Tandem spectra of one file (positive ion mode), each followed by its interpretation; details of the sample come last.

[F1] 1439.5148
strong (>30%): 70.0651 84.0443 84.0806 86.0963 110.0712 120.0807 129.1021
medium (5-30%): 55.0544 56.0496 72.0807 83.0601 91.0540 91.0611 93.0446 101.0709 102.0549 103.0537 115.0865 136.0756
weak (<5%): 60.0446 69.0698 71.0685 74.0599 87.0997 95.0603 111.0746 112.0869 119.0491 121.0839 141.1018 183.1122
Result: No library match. No formula scored well. By mass alone: 136.0756 C8H10NO+, 129.1021 C6H13N2O+, 120.0807 C8H10N+, 115.0865 C5H11N2O+, 110.0712 C5H8N3+, 103.0537 C8H7+, 102.0549 C4H8NO2+, 101.0709 C4H9N2O+, 93.0446 C5H5N2+, 91.0540 C7H7+, 86.0963 C5H12N+, 84.0806 C5H10N+, 84.0443 C4H6NO+, 83.0601 C4H7N2+, 72.0807 C4H10N+, 70.0651 C4H8N+, 56.0496 C3H6N+, 55.0544 C4H7+. Possible markers: 136.0756 (tyrosine immonium), 120.0807 (phenylalanine immonium), 110.0712 (histidine immonium). RT = 311 s

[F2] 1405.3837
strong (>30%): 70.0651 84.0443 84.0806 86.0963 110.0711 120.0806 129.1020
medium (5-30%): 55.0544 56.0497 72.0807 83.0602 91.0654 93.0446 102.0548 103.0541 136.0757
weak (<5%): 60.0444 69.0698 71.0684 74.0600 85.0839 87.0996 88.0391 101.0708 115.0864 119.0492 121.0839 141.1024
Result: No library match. No formula scored well. By mass alone: 136.0757 C8H10NO+, 129.1020 C6H13N2O+, 120.0806 C8H10N+, 110.0711 C5H8N3+, 103.0541 C8H7+, 102.0548 C4H8NO2+, 93.0446 C5H5N2+, 86.0963 C5H12N+, 84.0806 C5H10N+, 84.0443 C4H6NO+, 83.0602 C4H7N2+, 72.0807 C4H10N+, 70.0651 C4H8N+, 56.0497 C3H6N+, 55.0544 C4H7+. Possible markers: 120.0806 (phenylalanine immonium), 110.0711 (histidine immonium), 86.0963 (leucine or isoleucine immonium). RT = 309 s

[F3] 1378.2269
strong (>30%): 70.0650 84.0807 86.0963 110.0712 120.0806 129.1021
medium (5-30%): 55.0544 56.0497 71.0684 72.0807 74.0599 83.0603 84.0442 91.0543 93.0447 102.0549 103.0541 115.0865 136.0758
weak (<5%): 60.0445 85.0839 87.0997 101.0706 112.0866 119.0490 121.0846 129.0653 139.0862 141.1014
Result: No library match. No formula scored well. By mass alone: 136.0758 C8H10NO+, 129.1021 C6H13N2O+, 120.0806 C8H10N+, 115.0865 C5H11N2O+, 110.0712 C5H8N3+, 103.0541 C8H7+, 102.0549 C4H8NO2+, 93.0447 C5H5N2+, 91.0543 C7H7+, 86.0963 C5H12N+, 84.0807 C5H10N+, 84.0442 C4H6NO+, 83.0603 C4H7N2+, 74.0599 C3H8NO+, 72.0807 C4H10N+, 70.0650 C4H8N+, 56.0497 C3H6N+, 55.0544 C4H7+. Possible markers: 120.0806 (phenylalanine immonium), 110.0712 (histidine immonium), 86.0963 (leucine or isoleucine immonium). RT = 310 s

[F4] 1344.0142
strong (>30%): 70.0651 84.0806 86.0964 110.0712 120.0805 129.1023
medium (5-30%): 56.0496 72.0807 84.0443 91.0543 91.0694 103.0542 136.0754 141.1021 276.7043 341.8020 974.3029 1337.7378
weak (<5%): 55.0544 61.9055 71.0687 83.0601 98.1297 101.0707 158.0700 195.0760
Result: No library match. No formula scored well. By mass alone: 141.1021 C7H13N2O+, 136.0754 C8H10NO+, 129.1023 C6H13N2O+, 120.0805 C8H10N+, 110.0712 C5H8N3+, 103.0542 C8H7+, 91.0543 C7H7+, 86.0964 C5H12N+, 84.0806 C5H10N+, 84.0443 C4H6NO+, 72.0807 C4H10N+, 70.0651 C4H8N+, 56.0496 C3H6N+. Possible markers: 136.0754 (tyrosine immonium), 120.0805 (phenylalanine immonium), 110.0712 (histidine immonium). RT = 307 s

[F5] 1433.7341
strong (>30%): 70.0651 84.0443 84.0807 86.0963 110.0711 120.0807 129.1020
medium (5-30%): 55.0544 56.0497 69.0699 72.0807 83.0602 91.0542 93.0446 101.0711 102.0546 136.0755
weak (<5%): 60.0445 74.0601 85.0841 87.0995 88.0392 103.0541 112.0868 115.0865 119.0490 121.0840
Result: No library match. No formula scored well. By mass alone: 136.0755 C8H10NO+, 129.1020 C6H13N2O+, 120.0807 C8H10N+, 110.0711 C5H8N3+, 102.0546 C4H8NO2+, 101.0711 C4H9N2O+, 93.0446 C5H5N2+, 91.0542 C7H7+, 86.0963 C5H12N+, 84.0807 C5H10N+, 84.0443 C4H6NO+, 83.0602 C4H7N2+, 72.0807 C4H10N+, 70.0651 C4H8N+, 69.0699 C5H9+, 56.0497 C3H6N+, 55.0544 C4H7+. Possible markers: 136.0755 (tyrosine immonium), 120.0807 (phenylalanine immonium), 110.0711 (histidine immonium). RT = 310 s

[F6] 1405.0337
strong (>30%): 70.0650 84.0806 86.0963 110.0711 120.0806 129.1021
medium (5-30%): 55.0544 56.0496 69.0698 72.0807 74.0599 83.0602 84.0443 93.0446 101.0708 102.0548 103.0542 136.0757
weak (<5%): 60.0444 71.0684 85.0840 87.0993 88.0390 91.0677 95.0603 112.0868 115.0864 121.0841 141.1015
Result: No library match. No formula scored well. By mass alone: 136.0757 C8H10NO+, 129.1021 C6H13N2O+, 120.0806 C8H10N+, 110.0711 C5H8N3+, 103.0542 C8H7+, 102.0548 C4H8NO2+, 101.0708 C4H9N2O+, 93.0446 C5H5N2+, 86.0963 C5H12N+, 84.0806 C5H10N+, 84.0443 C4H6NO+, 83.0602 C4H7N2+, 74.0599 C3H8NO+, 72.0807 C4H10N+, 70.0650 C4H8N+, 69.0698 C5H9+, 56.0496 C3H6N+, 55.0544 C4H7+. Possible markers: 136.0757 (tyrosine immonium), 120.0806 (phenylalanine immonium), 110.0711 (histidine immonium). RT = 308 s

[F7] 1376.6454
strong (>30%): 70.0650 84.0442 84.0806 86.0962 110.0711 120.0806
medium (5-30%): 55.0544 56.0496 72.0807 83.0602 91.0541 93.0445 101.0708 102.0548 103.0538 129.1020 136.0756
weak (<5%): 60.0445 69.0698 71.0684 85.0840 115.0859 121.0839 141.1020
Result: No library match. No formula scored well. By mass alone: 136.0756 C8H10NO+, 129.1020 C6H13N2O+, 120.0806 C8H10N+, 110.0711 C5H8N3+, 103.0538 C8H7+, 102.0548 C4H8NO2+, 101.0708 C4H9N2O+, 93.0445 C5H5N2+, 91.0541 C7H7+, 86.0962 C5H12N+, 84.0806 C5H10N+, 84.0442 C4H6NO+, 83.0602 C4H7N2+, 72.0807 C4H10N+, 70.0650 C4H8N+, 56.0496 C3H6N+, 55.0544 C4H7+. Possible markers: 120.0806 (phenylalanine immonium), 110.0711 (histidine immonium), 86.0962 (leucine or isoleucine immonium). RT = 306 s

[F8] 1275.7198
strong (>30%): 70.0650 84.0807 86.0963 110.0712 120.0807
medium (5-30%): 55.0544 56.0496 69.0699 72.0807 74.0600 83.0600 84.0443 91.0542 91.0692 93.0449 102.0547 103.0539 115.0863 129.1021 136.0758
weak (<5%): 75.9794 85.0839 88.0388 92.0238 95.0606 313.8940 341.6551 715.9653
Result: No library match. No formula scored well. By mass alone: 136.0758 C8H10NO+, 129.1021 C6H13N2O+, 120.0807 C8H10N+, 115.0863 C5H11N2O+, 110.0712 C5H8N3+, 103.0539 C8H7+, 102.0547 C4H8NO2+, 93.0449 C5H5N2+, 91.0542 C7H7+, 86.0963 C5H12N+, 84.0807 C5H10N+, 84.0443 C4H6NO+, 83.0600 C4H7N2+, 74.0600 C3H8NO+, 72.0807 C4H10N+, 70.0650 C4H8N+, 69.0699 C5H9+, 56.0496 C3H6N+, 55.0544 C4H7+. Possible markers: 136.0758 (tyrosine immonium), 120.0807 (phenylalanine immonium), 110.0712 (histidine immonium). RT = 307 s

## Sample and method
Organism: Mus musculus
MS platform: Q Exactive
Preparation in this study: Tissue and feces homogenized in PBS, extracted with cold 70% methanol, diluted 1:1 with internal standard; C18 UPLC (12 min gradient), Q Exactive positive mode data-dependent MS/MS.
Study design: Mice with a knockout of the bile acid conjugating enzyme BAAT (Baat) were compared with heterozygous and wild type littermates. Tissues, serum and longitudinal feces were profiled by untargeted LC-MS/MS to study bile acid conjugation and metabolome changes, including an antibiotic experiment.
This injection: extract: 70% methanol; genotype: wild type; material: blood serum
Study: BAAT knockout mouse metabolome
